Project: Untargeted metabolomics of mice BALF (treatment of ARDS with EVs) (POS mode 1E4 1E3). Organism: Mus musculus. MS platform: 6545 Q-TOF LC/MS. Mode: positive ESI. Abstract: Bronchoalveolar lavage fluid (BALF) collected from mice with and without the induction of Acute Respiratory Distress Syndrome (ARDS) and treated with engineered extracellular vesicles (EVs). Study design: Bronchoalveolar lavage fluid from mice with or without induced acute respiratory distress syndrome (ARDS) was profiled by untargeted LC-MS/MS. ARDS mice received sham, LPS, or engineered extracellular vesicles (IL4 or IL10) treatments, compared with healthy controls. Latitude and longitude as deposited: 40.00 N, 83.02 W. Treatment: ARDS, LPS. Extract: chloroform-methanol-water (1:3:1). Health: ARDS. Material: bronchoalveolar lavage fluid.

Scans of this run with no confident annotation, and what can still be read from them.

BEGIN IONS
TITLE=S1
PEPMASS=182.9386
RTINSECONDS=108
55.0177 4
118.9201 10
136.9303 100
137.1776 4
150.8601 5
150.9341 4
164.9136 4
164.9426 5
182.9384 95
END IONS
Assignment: Likely inorganic or metal-containing ion.

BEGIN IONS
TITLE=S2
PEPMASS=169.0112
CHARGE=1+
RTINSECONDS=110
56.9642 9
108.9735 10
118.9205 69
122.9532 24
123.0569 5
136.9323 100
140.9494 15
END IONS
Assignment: Likely inorganic or metal-containing ion.

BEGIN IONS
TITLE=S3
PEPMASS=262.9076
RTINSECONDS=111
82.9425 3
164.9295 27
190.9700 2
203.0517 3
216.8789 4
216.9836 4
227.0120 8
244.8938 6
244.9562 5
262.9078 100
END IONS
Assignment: Likely inorganic or metal-containing ion.
